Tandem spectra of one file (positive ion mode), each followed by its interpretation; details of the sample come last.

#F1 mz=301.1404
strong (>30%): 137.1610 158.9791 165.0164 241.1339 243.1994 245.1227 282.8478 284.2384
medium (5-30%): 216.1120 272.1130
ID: Tentative composition C16H22NaO4+. A better scan would help confirm this. Much of the strong signal is not assigned to this ion. Observed at 31.9 min.

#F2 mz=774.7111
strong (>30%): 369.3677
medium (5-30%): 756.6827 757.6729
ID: Tentative composition C53H92NO2+. A better scan would help confirm this. Much of the strong signal is not assigned to this ion. Observed at 30.5 min.

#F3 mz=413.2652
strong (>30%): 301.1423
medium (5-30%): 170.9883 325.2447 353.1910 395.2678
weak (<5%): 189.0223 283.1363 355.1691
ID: Tentative composition C24H38NaO4+. Observed at 31.5 min.

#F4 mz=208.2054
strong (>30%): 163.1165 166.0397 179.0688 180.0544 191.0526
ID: Tentative composition C14H26N+. Much of the strong signal is not assigned to this ion. Observed at 32.8 min.

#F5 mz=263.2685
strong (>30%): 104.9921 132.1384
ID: Tentative composition C14H35N2O2+. Estimated probability 0.74. Observed at 30.9 min.

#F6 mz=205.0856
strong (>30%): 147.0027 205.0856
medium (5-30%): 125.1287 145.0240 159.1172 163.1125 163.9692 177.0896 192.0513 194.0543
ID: Tentative composition C12H13O3+. A better scan would help confirm this. Observed at 31.1 min.

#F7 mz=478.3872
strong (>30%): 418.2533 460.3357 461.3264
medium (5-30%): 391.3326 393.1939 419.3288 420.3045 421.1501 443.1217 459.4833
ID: Tentative composition C29H52NO4+. A better scan would help confirm this. Much of the strong signal is not assigned to this ion. Observed at 31.7 min.

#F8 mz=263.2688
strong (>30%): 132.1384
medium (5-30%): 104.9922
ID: Tentative composition C14H35N2O2+. Estimated probability 0.74. Observed at 32.1 min.

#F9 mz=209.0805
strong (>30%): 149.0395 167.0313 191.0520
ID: Likely calcium adduct ion: CaC5H17N2O4+. A better scan would help confirm this. Estimated probability 0.73. Observed at 30.2 min.

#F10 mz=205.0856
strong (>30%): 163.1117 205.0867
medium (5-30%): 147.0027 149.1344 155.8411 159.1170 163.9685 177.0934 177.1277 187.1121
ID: Tentative composition C12H13O3+. A better scan would help confirm this. Observed at 30.1 min.

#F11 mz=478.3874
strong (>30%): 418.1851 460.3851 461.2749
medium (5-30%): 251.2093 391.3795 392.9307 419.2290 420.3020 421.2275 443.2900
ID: Tentative composition C29H52NO4+. Much of the strong signal is not assigned to this ion. Observed at 32.1 min.

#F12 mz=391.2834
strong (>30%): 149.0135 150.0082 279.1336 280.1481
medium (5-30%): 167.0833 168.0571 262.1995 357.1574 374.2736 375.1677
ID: Ion formula C24H39O4+; adduct and structure open. A better scan would help confirm this. Much of the strong signal is not assigned to this ion. Observed at 31.8 min.

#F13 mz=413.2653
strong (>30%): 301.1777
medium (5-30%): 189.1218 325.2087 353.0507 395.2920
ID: Likely formula C24H38O4 ([M+Na]+, ion C24H38NaO4+). Likely class: Benzene and substituted derivatives. A better scan would help confirm this. Estimated probability 0.71. Observed at 31.9 min.
Ranked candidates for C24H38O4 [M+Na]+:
  Diisooctyl phthalate, CC(C)CCCCCOC(=O)c1ccccc1C(=O)OCCCCCC(C)C, p=0.07
  Dioctyl Phthalate, CCCCCCCCOC(=O)c1ccccc1C(=O)OCCCCCCCC, p=0.07
  other, p=0.86

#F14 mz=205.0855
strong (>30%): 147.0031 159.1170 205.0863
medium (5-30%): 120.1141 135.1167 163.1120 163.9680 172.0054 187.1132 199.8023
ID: Likely siloxane background ion. A better scan would help confirm this. Estimated probability 0.93. Observed at 31.8 min.

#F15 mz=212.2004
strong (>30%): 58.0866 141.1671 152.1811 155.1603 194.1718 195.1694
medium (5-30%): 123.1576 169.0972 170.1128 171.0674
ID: Tentative composition C13H26NO+. Much of the strong signal is not assigned to this ion. Observed at 31.8 min.

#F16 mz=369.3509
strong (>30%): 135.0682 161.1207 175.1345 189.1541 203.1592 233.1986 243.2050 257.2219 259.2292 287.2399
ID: Ion formula C27H45+; adduct and structure open. A better scan would help confirm this. Much of the strong signal is not assigned to this ion. Observed at 31.4 min.

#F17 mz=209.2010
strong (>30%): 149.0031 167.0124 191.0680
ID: Likely siloxane background ion. A better scan would help confirm this. Estimated probability 0.93. Observed at 31.6 min.

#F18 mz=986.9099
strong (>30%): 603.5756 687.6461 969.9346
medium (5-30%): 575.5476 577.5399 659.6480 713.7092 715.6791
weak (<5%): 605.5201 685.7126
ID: Tentative composition C63H120NO6+. A better scan would help confirm this. Observed at 30.2 min.

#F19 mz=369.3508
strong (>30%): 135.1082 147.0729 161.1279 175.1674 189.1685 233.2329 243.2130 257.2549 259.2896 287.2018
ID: Ion formula C27H45+; adduct and structure open. A better scan would help confirm this. Much of the strong signal is not assigned to this ion. Observed at 30.6 min.

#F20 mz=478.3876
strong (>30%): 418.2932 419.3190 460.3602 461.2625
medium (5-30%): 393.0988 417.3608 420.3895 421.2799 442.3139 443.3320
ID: Tentative composition C29H52NO4+. Much of the strong signal is not assigned to this ion. Observed at 31.1 min.

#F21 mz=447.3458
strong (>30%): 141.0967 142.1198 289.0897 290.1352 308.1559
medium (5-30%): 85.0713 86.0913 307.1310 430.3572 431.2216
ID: Ion formula C28H47O4+; adduct and structure open. A better scan would help confirm this. Much of the strong signal is not assigned to this ion. Observed at 31.0 min.

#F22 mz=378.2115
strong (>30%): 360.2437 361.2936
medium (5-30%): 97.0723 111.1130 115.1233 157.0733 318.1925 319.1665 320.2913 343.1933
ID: Fragments with one fitting formula: 115.1233 C6H15N2+. Formula: undetermined. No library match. Observed at 32.4 min.

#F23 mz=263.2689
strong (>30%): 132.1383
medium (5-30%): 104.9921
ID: Tentative composition C14H35N2O2+. Estimated probability 0.74. Observed at 31.3 min.

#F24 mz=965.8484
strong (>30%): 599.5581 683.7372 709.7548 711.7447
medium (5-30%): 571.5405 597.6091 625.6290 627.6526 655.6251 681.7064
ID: Ion formula C61H114NaO6+; adduct and structure open. A better scan would help confirm this. Observed at 30.2 min.

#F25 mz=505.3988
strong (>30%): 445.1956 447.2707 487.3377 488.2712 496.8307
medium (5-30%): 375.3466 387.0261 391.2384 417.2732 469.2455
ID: Tentative composition C30H53N2O4+. A better scan would help confirm this. Much of the strong signal is not assigned to this ion. Observed at 32.0 min.

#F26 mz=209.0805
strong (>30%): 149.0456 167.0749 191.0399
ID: Ion formula C11H13O4+; adduct and structure open. A better scan would help confirm this. Much of the strong signal is not assigned to this ion. Observed at 31.9 min.

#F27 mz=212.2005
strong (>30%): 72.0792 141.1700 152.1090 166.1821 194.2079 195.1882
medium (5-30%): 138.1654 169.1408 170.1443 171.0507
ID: Tentative composition C13H26NO+. Much of the strong signal is not assigned to this ion. Observed at 30.7 min.

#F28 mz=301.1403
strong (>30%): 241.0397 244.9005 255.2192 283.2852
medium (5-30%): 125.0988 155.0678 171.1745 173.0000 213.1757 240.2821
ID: Tentative composition C16H22NaO4+. A better scan would help confirm this. Much of the strong signal is not assigned to this ion. Observed at 30.7 min.

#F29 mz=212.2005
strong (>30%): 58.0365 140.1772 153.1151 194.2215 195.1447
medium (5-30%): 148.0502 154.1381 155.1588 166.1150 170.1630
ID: Tentative composition C13H26NO+. Much of the strong signal is not assigned to this ion. Observed at 32.4 min.

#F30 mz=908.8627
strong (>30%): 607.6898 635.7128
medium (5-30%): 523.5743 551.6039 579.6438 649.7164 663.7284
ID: Tentative composition C57H114NO6+. Much of the strong signal is not assigned to this ion. Observed at 30.4 min.

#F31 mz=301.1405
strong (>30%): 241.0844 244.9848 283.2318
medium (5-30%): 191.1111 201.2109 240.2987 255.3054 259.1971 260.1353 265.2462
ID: Tentative composition C16H22NaO4+. A better scan would help confirm this. Much of the strong signal is not assigned to this ion. Observed at 32.7 min.

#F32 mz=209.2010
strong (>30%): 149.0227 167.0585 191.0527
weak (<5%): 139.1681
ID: Likely siloxane background ion. A better scan would help confirm this. Estimated probability 0.84. Observed at 30.6 min.

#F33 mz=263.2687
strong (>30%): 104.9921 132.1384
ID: Tentative composition C14H35N2O2+. Estimated probability 0.74. Observed at 32.6 min.

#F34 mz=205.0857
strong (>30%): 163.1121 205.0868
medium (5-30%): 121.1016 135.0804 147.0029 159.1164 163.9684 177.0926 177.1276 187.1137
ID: Likely siloxane background ion. A better scan would help confirm this. Estimated probability 0.93. Observed at 32.7 min.

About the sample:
Species: Homo sapiens
Instrument: LTQ Orbitrap Velos
Study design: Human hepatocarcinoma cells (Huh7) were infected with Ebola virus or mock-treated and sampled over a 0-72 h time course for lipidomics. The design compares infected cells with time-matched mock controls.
Sample: treatment: mock infection (no virus); extract: chloroform/methanol lipid phase (MPLEx); time: 48 h; material: hepatocarcinoma cell line cells; method: lipidomics LC-MS/MS positive mode, LTQ Orbitrap Velos
Title: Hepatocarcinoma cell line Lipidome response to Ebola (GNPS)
Tags: omics, lipidomics, Ebola
